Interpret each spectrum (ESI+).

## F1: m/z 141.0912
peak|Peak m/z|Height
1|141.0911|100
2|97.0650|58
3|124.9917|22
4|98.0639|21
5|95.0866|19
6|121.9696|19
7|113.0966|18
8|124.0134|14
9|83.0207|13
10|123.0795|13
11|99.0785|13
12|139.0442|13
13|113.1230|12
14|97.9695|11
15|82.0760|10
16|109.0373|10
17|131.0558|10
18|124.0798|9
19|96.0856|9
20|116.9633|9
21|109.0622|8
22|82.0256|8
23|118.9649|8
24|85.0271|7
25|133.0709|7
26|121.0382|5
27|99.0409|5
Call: Ion formula C8H13O2+; adduct and structure open. RT = 139 s

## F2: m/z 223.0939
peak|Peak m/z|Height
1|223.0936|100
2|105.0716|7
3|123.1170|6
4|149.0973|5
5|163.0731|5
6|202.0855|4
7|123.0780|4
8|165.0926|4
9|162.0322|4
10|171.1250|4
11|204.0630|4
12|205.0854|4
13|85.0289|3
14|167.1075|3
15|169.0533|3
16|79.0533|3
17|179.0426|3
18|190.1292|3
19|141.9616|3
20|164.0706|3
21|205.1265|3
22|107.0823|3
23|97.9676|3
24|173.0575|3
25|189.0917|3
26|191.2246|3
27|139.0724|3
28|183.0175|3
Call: Ion formula probably C10H16NaO4+. This scan alone may not settle the call. RT = 146 s

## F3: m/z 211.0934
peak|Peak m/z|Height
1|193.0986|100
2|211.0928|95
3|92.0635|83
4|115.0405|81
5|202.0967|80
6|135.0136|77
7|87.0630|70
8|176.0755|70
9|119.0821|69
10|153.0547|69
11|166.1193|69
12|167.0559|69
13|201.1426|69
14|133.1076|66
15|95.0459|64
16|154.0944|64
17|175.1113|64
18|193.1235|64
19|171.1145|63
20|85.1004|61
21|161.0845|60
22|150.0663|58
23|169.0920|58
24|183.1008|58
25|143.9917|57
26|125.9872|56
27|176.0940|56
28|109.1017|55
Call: Ion formula probably C9H16NaO4+. This scan alone may not settle the call. Much of the strong signal is not assigned to this ion. RT = 134 s

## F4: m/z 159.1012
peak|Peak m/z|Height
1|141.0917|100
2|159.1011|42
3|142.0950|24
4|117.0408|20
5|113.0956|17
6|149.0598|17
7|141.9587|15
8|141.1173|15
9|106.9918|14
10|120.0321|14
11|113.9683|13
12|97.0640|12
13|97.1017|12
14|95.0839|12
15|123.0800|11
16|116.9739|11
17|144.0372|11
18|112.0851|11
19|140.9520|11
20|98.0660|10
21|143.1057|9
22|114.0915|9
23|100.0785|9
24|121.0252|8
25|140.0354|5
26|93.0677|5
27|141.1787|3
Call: Ion formula probably C8H15O3+. RT = 136 s

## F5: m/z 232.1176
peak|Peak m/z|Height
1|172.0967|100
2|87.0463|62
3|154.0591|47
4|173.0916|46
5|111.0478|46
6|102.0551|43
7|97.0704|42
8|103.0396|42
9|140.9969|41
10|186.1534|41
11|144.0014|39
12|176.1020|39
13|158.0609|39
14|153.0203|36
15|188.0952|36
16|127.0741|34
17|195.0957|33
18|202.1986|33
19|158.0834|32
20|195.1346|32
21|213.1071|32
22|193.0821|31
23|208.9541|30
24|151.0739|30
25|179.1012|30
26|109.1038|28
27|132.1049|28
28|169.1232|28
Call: Ion formula probably C10H18NO5+. Much of the strong signal is not assigned to this ion. RT = 137 s

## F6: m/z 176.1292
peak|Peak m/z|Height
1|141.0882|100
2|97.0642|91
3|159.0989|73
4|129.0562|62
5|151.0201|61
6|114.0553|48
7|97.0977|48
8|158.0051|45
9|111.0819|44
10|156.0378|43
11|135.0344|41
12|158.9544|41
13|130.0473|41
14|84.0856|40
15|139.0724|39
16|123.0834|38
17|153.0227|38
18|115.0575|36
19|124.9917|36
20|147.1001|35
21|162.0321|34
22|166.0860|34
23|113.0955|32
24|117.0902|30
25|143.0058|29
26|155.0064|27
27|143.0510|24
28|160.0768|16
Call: Ion formula probably C8H18NO3+. Much of the strong signal is not assigned to this ion. RT = 141 s

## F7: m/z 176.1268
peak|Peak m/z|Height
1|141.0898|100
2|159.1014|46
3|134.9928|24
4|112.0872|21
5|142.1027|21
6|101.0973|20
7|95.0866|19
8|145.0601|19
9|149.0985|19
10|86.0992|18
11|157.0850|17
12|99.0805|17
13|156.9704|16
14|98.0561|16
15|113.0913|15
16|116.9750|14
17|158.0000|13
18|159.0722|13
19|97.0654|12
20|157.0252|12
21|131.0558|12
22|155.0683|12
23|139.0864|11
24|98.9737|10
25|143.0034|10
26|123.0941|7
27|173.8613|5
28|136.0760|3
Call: Losses from the precursor: H2O + NH3 to 141.0898. RT = 140 s

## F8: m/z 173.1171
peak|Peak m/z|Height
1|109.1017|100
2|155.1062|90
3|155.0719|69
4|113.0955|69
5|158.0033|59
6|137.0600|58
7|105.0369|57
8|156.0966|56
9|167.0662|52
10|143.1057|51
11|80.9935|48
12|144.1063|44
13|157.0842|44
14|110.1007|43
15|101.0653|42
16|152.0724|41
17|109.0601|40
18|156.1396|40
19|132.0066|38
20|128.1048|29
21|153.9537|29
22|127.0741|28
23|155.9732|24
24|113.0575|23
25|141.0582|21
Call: Ion C9H17O3+, likely [M+H]+ of C9H16O3; structure open. Much of the strong signal is not assigned to this ion. RT = 134 s

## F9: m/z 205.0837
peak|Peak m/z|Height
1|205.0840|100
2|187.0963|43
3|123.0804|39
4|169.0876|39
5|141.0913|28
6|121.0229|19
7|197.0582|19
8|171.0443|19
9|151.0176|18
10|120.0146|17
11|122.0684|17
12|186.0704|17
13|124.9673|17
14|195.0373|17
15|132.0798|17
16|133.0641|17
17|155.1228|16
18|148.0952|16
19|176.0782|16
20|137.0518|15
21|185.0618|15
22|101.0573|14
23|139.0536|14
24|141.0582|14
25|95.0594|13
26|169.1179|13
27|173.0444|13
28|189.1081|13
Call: Ion formula probably C10H14NaO3+. This scan alone may not settle the call. Much of the strong signal is not assigned to this ion. RT = 145 s

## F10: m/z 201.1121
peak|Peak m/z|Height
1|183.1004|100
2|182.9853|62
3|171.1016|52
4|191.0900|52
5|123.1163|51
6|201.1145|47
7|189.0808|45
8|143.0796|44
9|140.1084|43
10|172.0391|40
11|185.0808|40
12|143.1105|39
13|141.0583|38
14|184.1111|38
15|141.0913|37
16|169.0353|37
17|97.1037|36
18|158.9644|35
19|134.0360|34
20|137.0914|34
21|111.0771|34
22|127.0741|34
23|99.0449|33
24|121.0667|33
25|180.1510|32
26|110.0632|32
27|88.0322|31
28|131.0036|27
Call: Ion formula probably C10H17O4+. Much of the strong signal is not assigned to this ion. RT = 137 s

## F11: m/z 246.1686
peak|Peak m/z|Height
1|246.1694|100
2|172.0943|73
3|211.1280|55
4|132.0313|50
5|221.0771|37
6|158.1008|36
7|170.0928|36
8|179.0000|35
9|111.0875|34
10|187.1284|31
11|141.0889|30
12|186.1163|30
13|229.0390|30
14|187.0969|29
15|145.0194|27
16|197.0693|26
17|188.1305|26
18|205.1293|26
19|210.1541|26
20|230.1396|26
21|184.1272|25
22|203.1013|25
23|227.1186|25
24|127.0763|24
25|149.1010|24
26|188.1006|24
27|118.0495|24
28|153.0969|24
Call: Ion formula probably C12H24NO4+. This scan alone may not settle the call. Much of the strong signal is not assigned to this ion. RT = 139 s

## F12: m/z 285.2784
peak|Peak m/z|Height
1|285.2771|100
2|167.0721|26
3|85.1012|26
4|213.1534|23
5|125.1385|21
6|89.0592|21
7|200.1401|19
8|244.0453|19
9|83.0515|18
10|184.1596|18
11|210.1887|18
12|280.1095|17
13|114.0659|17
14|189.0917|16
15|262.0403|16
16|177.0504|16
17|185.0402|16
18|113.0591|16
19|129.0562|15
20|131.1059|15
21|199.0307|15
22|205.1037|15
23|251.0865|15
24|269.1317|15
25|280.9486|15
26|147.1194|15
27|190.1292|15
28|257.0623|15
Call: Ion formula probably C18H37O2+. This scan alone may not settle the call. Much of the strong signal is not assigned to this ion. RT = 145 s

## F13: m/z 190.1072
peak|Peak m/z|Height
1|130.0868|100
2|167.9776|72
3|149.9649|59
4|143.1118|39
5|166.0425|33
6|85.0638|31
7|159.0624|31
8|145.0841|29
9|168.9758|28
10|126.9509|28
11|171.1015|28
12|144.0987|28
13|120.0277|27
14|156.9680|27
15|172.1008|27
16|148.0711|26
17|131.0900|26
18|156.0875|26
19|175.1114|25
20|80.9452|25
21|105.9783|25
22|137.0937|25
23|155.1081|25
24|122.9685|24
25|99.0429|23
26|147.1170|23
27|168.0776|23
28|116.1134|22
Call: Ion formula C8H16NO4+; adduct and structure open. Much of the strong signal is not assigned to this ion. RT = 146 s

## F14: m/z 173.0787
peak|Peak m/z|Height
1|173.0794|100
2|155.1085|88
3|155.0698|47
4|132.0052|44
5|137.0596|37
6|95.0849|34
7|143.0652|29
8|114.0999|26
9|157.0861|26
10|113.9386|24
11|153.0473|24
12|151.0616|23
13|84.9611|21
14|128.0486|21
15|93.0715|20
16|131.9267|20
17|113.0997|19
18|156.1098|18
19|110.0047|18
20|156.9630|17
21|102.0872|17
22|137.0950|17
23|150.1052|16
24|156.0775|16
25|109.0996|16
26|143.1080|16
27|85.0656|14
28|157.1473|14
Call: Ion formula probably C6H14NaO4+. This spectrum alone may not be enough to confirm it. Much of the strong signal is not assigned to this ion. RT = 133 s

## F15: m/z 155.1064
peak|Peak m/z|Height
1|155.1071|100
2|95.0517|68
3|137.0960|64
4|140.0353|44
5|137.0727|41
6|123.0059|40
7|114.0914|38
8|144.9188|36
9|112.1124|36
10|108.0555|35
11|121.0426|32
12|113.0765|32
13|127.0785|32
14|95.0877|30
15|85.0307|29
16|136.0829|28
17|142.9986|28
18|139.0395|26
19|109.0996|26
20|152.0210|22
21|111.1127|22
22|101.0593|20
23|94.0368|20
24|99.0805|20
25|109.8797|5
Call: Ion formula C9H15O2+; adduct and structure open. Much of the strong signal is not assigned to this ion. RT = 132 s

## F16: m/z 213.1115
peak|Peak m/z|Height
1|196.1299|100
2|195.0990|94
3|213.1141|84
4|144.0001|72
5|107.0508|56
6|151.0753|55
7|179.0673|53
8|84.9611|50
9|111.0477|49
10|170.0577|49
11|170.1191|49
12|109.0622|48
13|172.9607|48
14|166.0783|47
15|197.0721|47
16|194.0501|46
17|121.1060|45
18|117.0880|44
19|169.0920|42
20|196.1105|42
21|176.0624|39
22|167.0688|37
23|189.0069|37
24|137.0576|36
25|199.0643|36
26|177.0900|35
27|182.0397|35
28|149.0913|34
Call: Losses from the precursor: 2 H2O to 177.0900, C2H6O to 167.0688. RT = 141 s

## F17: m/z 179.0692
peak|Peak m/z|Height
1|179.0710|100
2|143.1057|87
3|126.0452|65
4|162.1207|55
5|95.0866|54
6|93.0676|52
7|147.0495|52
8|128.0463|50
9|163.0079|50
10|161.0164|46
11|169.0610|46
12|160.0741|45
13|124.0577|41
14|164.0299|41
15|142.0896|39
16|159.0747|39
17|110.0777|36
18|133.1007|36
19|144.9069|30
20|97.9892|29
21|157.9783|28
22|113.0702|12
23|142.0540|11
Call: Losses from the precursor: C3H2O3 to 93.0676. Low-mass fragments fit 95.0866 C7H11+. RT = 139 s

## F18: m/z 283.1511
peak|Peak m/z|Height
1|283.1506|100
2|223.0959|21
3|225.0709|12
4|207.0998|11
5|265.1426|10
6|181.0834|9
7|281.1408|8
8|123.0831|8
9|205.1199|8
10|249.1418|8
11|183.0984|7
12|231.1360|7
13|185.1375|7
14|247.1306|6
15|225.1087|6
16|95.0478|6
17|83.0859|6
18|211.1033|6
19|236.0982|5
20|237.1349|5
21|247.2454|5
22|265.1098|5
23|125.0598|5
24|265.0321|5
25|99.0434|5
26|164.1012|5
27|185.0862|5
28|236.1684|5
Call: Losses from the precursor: 2 H2O to 247.1306. Low-mass fragments fit 83.0859 C6H11+. RT = 149 s

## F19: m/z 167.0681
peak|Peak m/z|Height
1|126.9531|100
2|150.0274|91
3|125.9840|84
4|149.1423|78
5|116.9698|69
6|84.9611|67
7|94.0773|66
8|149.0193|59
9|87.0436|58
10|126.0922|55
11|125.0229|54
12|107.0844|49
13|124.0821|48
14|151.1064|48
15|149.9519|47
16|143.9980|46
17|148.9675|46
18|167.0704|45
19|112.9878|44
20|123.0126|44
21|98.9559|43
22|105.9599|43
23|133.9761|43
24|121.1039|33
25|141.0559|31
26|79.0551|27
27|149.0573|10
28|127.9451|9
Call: Losses from the precursor: H2O to 149.0573. Low-mass fragments fit 87.0436 C4H7O2+. RT = 135 s

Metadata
Sample origin: Homo sapiens
MS platform: maXis
Preparation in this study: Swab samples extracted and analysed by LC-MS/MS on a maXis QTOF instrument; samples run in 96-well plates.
This injection: material: skin of right hand
Dataset: Amazon skin and environmental samples
